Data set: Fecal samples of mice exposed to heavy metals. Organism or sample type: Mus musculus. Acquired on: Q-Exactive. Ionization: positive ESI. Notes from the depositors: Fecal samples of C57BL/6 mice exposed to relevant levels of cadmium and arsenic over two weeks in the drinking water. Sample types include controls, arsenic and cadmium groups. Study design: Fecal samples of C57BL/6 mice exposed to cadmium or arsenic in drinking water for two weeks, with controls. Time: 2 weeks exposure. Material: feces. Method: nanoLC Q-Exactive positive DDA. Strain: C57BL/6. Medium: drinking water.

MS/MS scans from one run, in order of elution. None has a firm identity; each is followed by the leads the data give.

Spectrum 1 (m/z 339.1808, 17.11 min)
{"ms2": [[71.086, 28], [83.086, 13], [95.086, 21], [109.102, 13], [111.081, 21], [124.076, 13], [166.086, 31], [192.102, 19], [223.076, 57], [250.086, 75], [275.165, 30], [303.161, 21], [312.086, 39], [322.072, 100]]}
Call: Losses from the precursor: 2 H2O to 303.161, CH2O2 + H2O to 275.165. Low-mass fragments fit 109.102 C8H13+, 95.086 C7H11+, 83.086 C6H11+, 71.086 C5H11+.

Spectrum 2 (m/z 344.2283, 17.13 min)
{"ms2": [[67.055, 4, "C5H7+"], [81.071, 6, "C6H9+"], [89.060, 100, "C4H9O2+"], [95.086, 12, "C7H11+"], [98.984, 5], [105.034, 5, "C7H5O+"], [133.086, 84, "C6H13O3+"], [177.113, 22, "C8H17O4+ (C6H17NO4 lost)"], [270.053, 15], [270.082, 4], [271.056, 49], [298.081, 6], [327.079, 16], [327.202, 16, "C14H31O8+ (NH3 lost)"]]}
Call: [M+NH4]+ of C14H30O8, probably heptaethylene glycol, OCCOCCOCCOCCOCCOCCOCCO. Class: Organooxygen compounds. Estimated probability 0.89.
Chance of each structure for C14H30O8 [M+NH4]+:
- heptaethylene glycol, OCCOCCOCCOCCOCCOCCOCCO (0.89)
- not listed (0.11)

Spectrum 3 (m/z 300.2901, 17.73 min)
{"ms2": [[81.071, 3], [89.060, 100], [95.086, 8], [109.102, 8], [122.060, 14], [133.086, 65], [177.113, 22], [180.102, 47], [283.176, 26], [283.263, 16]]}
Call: Ion formula C18H38NO2+; adduct and structure open. Some main peaks are unassigned, so the spectrum may be mixed.

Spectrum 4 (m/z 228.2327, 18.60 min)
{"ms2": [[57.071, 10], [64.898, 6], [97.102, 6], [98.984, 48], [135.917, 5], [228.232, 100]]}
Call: Best ion formula, uncertain: C14H30NO+.

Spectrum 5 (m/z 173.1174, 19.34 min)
{"ms2": [[67.055, 38, "C5H7+ (C4H10O3 lost)"], [69.255, 22], [70.347, 19], [70.447, 20], [109.102, 100, "C8H13+ (CH2O2 + H2O lost)"], [120.815, 22]]}
Call: C9H17O3+; most likely C9H16O3 as [M+H]+. No structure assigned. This scan alone may not settle the call. Estimated probability 0.78.
